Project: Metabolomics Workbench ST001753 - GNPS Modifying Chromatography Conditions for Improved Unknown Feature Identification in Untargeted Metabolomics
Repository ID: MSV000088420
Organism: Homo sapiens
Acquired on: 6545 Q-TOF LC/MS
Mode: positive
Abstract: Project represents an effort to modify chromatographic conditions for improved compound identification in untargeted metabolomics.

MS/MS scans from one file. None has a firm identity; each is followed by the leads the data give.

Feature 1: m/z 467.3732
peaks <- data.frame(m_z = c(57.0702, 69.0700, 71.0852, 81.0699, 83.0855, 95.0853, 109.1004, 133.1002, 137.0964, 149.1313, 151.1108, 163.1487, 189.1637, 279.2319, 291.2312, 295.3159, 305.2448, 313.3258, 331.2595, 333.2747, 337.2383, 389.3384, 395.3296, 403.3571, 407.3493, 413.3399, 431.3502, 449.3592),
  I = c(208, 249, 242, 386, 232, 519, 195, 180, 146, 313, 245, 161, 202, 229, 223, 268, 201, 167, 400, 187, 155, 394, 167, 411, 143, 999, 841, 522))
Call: Tentative composition C28H51O5+. (p = 0.50).
Assigned peaks: m/z 57.0702 C4H9+; m/z 69.0700 C5H9+; m/z 71.0852 C5H11+; m/z 81.0699 C6H9+; m/z 83.0855 C6H11+; m/z 95.0853 C7H11+; m/z 109.1004 C8H13+; m/z 133.1002 C10H13+; m/z 137.0964 C9H13O+; m/z 149.1313 C11H17+; m/z 151.1108 C10H15O+; m/z 163.1487 C12H19+; m/z 189.1637 C14H21+; m/z 279.2319 C18H31O2+; m/z 291.2312 C19H31O2+; m/z 395.3296 C28H43O+; m/z 403.3571 C27H47O2+; m/z 407.3493 C26H47O3+; m/z 413.3399 C28H45O2+; m/z 431.3502 C28H47O3+

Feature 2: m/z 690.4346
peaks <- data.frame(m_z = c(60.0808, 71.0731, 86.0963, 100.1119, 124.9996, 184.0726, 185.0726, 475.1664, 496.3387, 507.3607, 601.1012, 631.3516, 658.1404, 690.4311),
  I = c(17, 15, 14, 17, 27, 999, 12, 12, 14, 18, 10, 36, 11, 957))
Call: Ranked ion formulas (unconfirmed): C35H65NO10P+, score 0.53.

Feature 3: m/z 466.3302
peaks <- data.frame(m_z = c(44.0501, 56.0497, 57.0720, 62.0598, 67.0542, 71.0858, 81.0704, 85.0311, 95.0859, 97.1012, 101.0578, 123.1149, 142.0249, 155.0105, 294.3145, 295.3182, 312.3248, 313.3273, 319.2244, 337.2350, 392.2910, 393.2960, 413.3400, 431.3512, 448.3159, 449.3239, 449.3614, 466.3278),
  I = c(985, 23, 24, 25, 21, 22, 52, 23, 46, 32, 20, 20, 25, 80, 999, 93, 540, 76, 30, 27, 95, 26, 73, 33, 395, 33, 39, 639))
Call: Likely the lipid LPE O-18:1 (C23H48NO6P, [M+H]+). (p = 0.83).
Assigned peaks: m/z 44.0501 C2H6N+; m/z 81.0704 C6H9+; m/z 95.0859 C7H11+; m/z 155.0105 C3H8O5P+; m/z 294.3145 C20H40N+; m/z 312.3248 C20H42NO+; m/z 392.2910 C20H43NO4P+; m/z 448.3159 C23H47NO5P+; m/z 466.3278 precursor

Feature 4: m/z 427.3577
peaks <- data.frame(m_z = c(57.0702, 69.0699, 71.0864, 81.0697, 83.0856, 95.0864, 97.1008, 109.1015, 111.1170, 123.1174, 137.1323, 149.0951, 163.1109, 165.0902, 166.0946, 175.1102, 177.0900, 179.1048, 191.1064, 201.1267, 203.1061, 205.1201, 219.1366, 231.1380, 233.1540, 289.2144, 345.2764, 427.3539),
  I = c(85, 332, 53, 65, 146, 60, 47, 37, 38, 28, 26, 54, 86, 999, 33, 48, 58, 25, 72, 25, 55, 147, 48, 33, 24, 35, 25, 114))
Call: Ion C29H47O2+, likely [M+H]+ of C29H46O2; structure open. (p = 0.83).
Assigned peaks: m/z 57.0702 C4H9+; m/z 69.0699 C5H9+; m/z 81.0697 C6H9+; m/z 83.0856 C6H11+; m/z 97.1008 C7H13+; m/z 149.0951 C10H13O+; m/z 163.1109 C11H15O+; m/z 165.0902 C10H13O2+; m/z 177.0900 C11H13O2+; m/z 191.1064 C12H15O2+; m/z 203.1061 C13H15O2+; m/z 219.1366 C14H19O2+; m/z 427.3539 precursor
Possible structures for C29H46O2 [M+H]+ (probability): CC(C)=CCCC(C)=CCCC(C)CCCC1(C)CCc2c(C)c(O)c(C)c(C)c2O1 49%; something else 51%

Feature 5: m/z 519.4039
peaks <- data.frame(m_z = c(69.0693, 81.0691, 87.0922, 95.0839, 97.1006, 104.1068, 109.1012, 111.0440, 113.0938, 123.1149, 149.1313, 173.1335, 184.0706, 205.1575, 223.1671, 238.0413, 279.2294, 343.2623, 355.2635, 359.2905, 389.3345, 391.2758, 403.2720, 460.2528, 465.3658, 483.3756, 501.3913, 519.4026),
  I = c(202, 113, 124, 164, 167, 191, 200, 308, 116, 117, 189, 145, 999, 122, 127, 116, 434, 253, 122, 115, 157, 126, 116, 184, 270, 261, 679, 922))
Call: Neutral losses: H2O to 501.3913. Low-mass fragments fit 111.0440 C6H7O2+, 109.1012 C8H13+, 104.1068 C5H14NO+, 97.1006 C7H13+, 81.0691 C6H9+, 69.0693 C5H9+.

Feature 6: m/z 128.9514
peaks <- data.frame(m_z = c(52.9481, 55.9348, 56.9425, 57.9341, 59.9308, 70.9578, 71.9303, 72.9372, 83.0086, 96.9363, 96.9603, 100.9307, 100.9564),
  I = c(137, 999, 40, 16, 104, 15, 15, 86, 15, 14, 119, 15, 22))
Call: Likely inorganic or metal-containing ion. (p = 0.80)

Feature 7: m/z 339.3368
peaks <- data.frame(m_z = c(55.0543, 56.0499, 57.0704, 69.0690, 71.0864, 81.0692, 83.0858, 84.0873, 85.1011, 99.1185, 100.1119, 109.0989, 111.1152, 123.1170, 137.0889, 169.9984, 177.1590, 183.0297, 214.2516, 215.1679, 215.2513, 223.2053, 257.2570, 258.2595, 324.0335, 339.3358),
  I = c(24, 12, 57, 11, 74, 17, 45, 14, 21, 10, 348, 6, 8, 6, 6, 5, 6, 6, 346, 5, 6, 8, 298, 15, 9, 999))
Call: [M+H]+ of C21H42N2O; probably 1-cyclohexyl-3-tetradecylurea, CCCCCCCCCCCCCCNC(=O)NC1CCCCC1 or a near isomer. (p = 0.78).
Assigned peaks: m/z 55.0543 C4H7+; m/z 57.0704 C4H9+; m/z 81.0692 C6H9+; m/z 83.0858 C6H11+; m/z 85.1011 C6H13+; m/z 100.1119 C6H14N+; m/z 214.2516 C14H32N+; m/z 257.2570 C15H33N2O+; m/z 339.3358 precursor
Possible structures for C21H42N2O [M+H]+ (probability): 1-cyclohexyl-3-tetradecylurea, CCCCCCCCCCCCCCNC(=O)NC1CCCCC1 78%; something else 22%

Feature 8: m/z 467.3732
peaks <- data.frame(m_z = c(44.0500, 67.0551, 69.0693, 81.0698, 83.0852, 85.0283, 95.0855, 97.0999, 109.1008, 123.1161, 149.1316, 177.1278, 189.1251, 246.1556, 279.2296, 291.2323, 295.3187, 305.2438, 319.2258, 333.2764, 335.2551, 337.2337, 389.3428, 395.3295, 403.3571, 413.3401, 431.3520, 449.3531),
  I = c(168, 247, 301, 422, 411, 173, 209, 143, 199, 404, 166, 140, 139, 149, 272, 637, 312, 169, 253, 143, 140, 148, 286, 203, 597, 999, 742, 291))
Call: Tentative composition C28H51O5+. (p = 0.84).
Assigned peaks: m/z 69.0693 C5H9+; m/z 81.0698 C6H9+; m/z 83.0852 C6H11+; m/z 85.0283 C4H5O2+; m/z 95.0855 C7H11+; m/z 109.1008 C8H13+; m/z 123.1161 C9H15+; m/z 149.1316 C11H17+; m/z 177.1278 C12H17O+; m/z 291.2323 C19H31O2+; m/z 395.3295 C28H43O+; m/z 403.3571 C27H47O2+; m/z 413.3401 C28H45O2+; m/z 431.3520 C28H47O3+

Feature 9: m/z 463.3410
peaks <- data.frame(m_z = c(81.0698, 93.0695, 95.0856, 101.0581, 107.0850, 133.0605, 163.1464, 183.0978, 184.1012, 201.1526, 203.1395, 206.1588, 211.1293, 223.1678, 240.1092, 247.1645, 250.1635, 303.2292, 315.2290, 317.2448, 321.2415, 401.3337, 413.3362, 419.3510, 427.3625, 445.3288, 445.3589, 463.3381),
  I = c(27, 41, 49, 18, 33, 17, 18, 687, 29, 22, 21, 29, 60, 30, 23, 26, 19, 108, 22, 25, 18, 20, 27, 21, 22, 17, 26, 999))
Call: Low-mass fragments fit 95.0856 C7H11+, 93.0695 C7H9+.

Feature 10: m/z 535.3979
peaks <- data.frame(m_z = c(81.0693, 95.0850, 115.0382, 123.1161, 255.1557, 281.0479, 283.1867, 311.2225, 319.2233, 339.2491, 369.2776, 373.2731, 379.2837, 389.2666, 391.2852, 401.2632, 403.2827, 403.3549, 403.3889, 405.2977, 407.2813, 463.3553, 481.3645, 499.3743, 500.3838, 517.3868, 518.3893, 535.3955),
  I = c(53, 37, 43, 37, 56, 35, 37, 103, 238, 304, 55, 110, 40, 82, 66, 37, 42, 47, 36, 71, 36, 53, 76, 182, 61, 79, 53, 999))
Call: Neutral losses: H2O to 517.3868, 2 H2O to 499.3743, 3 H2O to 481.3645, C5H8O4 to 403.3549. Low-mass fragments fit 123.1161 C9H15+, 115.0382 C5H7O3+, 95.0850 C7H11+, 81.0693 C6H9+.

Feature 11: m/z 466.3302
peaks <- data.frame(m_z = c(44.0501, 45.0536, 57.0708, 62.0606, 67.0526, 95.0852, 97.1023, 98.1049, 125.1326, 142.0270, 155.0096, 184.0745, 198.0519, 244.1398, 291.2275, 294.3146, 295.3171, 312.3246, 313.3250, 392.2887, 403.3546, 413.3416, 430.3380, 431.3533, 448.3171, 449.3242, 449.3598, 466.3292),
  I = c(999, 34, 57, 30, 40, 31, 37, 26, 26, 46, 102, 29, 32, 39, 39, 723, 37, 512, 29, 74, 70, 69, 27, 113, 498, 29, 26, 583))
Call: Likely the lipid LPE O-18:1 (C23H48NO6P, [M+H]+). (p = 0.82).
Assigned peaks: m/z 44.0501 C2H6N+; m/z 142.0270 C2H9NO4P+; m/z 155.0096 C3H8O5P+; m/z 294.3146 C20H40N+; m/z 312.3246 C20H42NO+; m/z 448.3171 C23H47NO5P+; m/z 466.3292 precursor

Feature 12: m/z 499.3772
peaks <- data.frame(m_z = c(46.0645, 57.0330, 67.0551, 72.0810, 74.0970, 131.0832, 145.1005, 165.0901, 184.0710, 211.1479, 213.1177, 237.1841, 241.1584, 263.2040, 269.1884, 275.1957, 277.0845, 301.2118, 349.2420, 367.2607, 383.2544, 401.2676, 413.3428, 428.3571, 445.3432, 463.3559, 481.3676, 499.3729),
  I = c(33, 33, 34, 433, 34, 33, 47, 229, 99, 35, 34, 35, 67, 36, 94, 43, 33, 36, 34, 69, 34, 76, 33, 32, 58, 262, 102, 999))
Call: Neutral losses: 2 H2O to 463.3559, 3 H2O to 445.3432. Low-mass fragments fit 145.1005 C11H13+, 74.0970 C4H12N+, 72.0810 C4H10N+, 57.0330 C3H5O+, 46.0645 C2H8N+.

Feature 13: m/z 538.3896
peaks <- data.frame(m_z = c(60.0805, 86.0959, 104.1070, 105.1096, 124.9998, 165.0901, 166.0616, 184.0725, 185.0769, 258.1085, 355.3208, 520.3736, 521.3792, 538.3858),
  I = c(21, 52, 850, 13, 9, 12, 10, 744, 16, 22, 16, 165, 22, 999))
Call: A weak lead: LPC 19:0, C27H56NO7P, [M+H]+. (p = 0.56).
Assigned peaks: m/z 86.0959 C5H12N+; m/z 104.1070 C5H14NO+; m/z 184.0725 C5H15NO4P+; m/z 520.3736 C27H55NO6P+; m/z 538.3858 precursor

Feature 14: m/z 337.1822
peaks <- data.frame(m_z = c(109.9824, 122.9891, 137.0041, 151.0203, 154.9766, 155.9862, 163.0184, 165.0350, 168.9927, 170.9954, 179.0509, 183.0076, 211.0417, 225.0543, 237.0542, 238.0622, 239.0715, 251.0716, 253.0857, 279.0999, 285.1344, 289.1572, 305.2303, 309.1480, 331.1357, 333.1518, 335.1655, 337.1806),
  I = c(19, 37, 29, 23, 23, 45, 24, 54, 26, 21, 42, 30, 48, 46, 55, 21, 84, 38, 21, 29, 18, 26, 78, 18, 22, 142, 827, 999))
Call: Reads as iron adduct ion (FeC18H33O2+). (p = 0.80)

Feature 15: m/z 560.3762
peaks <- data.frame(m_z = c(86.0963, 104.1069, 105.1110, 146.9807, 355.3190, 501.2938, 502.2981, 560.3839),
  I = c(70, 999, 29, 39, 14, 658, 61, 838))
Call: Low-mass fragments fit 104.1069 C5H14NO+, 86.0963 C5H12N+.

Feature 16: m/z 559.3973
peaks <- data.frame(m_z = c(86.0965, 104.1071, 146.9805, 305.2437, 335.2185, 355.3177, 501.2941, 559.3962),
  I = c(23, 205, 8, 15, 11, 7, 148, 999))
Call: Low-mass fragments fit 104.1071 C5H14NO+, 86.0965 C5H12N+.

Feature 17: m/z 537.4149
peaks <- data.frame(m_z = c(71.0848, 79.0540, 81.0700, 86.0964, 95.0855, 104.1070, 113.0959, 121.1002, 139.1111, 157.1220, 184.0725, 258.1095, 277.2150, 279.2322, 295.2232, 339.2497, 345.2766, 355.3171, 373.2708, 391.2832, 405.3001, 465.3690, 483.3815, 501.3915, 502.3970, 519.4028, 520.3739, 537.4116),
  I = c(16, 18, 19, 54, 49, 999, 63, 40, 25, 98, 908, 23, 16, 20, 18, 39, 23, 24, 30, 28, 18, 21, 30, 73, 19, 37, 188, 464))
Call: Low-mass fragments fit 157.1220 C9H17O2+, 113.0959 C7H13O+, 104.1070 C5H14NO+, 86.0964 C5H12N+.

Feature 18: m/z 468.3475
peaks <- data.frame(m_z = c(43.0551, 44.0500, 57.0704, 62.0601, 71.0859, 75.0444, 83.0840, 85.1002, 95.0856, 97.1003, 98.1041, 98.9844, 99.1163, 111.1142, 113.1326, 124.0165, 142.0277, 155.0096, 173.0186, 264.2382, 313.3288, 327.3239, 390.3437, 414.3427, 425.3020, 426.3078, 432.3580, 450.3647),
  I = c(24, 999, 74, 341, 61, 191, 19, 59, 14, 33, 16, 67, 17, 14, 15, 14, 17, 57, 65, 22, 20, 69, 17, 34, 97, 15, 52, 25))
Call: Ranked ion formulas (unconfirmed): C30H46NO3+, score 0.76. The first would be C30H45NO3 as [M+H]+. If C30H46NO3+: main product ions: 85.1002 C6H13+, 75.0444 C3H7O2+, 71.0859 C5H11+, 62.0601 C2H8NO+, 57.0704 C4H9+, 44.0500 C2H6N+.

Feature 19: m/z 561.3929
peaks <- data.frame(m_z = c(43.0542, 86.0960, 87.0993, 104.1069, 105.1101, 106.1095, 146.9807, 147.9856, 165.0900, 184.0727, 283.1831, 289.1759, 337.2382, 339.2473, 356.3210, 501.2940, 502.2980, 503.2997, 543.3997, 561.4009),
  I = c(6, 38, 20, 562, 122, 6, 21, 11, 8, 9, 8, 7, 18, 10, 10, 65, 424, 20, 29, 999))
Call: Low-mass fragments fit 104.1069 C5H14NO+, 86.0960 C5H12N+.
